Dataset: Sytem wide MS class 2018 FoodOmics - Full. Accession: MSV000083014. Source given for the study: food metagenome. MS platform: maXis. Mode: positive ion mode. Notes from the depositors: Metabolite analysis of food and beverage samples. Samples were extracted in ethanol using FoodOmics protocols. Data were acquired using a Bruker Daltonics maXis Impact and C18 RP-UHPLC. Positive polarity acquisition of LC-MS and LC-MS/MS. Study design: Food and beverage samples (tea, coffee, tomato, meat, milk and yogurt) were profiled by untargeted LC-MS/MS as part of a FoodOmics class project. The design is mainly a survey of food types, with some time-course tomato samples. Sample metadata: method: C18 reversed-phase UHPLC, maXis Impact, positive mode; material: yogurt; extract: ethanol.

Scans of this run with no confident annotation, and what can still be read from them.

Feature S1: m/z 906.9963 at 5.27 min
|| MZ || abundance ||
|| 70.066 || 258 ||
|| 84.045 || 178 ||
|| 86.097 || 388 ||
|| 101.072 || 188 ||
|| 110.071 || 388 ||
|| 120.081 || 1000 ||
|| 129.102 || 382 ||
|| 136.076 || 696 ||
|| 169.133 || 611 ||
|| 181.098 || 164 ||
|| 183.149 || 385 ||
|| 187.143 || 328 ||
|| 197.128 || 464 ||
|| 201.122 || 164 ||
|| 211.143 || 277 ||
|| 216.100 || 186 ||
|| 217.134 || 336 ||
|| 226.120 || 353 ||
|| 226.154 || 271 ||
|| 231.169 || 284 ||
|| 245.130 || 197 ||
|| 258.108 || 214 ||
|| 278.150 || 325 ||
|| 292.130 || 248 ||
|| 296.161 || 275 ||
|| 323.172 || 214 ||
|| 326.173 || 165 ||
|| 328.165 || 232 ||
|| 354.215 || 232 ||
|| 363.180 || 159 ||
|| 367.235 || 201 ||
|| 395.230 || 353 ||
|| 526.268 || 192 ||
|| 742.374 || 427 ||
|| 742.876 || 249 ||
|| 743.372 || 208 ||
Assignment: By mass alone: 120.081 C8H10N+, 110.071 C5H8N3+, 101.072 C4H9N2O+, 86.097 C5H12N+, 84.045 C4H6NO+, 70.066 C4H8N+. Commonly read as 120.081 (phenylalanine immonium), 110.071 (histidine immonium), 86.097 (leucine or isoleucine immonium), though other structures fit.

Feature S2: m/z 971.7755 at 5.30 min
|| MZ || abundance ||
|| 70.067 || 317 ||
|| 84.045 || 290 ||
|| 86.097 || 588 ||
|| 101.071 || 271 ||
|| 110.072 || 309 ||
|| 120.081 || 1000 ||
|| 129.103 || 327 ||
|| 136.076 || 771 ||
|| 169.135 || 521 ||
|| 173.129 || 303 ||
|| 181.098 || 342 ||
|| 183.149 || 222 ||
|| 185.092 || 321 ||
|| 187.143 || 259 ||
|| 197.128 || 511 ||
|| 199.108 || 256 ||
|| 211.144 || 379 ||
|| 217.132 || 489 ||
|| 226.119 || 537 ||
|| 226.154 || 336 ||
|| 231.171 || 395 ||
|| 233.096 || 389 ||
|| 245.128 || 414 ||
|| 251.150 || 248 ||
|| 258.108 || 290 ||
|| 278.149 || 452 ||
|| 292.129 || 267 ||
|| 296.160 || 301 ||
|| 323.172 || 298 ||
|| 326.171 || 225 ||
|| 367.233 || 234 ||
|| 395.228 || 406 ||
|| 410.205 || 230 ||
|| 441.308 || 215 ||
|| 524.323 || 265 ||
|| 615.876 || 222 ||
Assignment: By mass alone: 120.081 C8H10N+, 101.071 C4H9N2O+, 86.097 C5H12N+, 84.045 C4H6NO+. Commonly read as 120.081 (phenylalanine immonium), 86.097 (leucine or isoleucine immonium), 84.045 (glutamate or glutamine fragment), though other structures fit.

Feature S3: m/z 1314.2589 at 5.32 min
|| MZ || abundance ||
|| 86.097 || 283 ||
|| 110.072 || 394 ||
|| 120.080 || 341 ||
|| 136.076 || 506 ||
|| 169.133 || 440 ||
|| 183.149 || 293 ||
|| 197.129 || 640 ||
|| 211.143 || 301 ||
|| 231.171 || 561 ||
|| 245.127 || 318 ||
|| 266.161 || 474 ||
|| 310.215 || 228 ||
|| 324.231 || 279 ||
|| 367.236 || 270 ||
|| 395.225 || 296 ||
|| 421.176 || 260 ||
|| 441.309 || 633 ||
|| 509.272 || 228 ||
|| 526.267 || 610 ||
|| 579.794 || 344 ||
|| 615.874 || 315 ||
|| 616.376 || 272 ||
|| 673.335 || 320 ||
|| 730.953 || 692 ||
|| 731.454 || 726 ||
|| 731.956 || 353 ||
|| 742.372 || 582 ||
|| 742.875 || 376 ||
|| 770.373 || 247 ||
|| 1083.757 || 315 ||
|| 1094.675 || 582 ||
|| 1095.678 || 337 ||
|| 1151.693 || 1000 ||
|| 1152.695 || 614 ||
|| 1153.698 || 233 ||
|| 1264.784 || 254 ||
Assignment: By mass alone: 120.080 C8H10N+, 86.097 C5H12N+. Commonly read as 120.080 (phenylalanine immonium), 86.097 (leucine or isoleucine immonium), though other structures fit.

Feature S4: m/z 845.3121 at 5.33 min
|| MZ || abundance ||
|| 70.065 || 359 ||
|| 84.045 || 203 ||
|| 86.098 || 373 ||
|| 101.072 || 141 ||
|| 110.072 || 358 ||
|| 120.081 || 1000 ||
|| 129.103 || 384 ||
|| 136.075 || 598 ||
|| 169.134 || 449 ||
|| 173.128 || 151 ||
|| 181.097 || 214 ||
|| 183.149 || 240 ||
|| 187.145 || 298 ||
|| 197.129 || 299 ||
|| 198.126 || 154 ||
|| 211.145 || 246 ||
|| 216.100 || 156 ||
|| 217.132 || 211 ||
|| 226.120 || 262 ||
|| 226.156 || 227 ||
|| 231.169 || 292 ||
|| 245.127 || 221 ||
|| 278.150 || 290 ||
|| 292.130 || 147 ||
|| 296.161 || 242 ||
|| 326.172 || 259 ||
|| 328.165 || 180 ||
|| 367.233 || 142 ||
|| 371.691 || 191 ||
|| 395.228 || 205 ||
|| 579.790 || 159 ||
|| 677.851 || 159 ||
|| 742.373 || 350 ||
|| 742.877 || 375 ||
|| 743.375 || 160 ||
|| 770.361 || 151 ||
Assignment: By mass alone: 169.134 C9H17N2O+, 129.103 C6H13N2O+, 120.081 C8H10N+, 101.072 C4H9N2O+, 84.045 C4H6NO+, 70.065 C4H8N+. Commonly read as 120.081 (phenylalanine immonium), 84.045 (glutamate or glutamine fragment), 70.065 (proline immonium), though other structures fit.

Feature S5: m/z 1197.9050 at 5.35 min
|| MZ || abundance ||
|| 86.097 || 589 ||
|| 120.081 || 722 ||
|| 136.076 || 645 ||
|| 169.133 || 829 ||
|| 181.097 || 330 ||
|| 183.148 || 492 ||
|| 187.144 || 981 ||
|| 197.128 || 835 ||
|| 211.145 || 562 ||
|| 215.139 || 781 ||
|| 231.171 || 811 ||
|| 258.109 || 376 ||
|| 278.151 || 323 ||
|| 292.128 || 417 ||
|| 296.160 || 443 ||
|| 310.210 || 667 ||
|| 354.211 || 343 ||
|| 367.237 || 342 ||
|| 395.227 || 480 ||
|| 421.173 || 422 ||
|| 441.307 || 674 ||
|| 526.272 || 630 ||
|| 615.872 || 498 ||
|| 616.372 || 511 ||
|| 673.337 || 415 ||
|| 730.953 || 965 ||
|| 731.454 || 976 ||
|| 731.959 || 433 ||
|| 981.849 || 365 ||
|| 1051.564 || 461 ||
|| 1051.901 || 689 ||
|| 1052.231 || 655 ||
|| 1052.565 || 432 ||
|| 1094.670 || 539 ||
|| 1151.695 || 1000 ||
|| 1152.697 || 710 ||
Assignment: By mass alone: 120.081 C8H10N+, 86.097 C5H12N+. Commonly read as 120.081 (phenylalanine immonium), 86.097 (leucine or isoleucine immonium), though other structures fit.

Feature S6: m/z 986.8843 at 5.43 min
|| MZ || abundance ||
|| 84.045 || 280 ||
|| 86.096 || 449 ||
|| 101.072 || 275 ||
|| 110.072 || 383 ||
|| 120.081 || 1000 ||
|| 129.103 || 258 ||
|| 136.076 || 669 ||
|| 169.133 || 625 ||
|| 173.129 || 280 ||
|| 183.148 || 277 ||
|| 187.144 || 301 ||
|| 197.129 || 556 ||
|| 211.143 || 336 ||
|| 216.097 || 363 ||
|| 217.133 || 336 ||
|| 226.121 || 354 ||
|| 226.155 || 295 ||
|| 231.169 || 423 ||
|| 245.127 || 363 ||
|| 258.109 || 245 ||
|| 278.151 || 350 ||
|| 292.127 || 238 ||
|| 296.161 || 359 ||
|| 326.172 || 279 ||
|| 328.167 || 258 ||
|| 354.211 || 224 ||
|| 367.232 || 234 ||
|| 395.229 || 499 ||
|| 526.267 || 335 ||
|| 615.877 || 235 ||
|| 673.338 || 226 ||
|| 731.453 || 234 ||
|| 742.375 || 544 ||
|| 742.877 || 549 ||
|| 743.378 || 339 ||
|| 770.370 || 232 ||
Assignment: By mass alone: 129.103 C6H13N2O+, 120.081 C8H10N+, 86.096 C5H12N+, 84.045 C4H6NO+. Commonly read as 120.081 (phenylalanine immonium), 86.096 (leucine or isoleucine immonium), 84.045 (glutamate or glutamine fragment), though other structures fit.

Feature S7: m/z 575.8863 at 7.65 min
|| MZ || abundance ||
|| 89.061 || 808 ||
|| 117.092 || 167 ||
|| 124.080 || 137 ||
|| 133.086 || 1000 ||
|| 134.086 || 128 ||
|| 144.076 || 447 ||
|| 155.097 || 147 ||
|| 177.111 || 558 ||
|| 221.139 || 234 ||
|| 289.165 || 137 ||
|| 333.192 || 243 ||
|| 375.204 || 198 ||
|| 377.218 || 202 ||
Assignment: By mass alone: 117.092 C6H13O2+, 89.061 C4H9O2+. Commonly read as 89.061 (polyethylene glycol unit), though other structures fit.
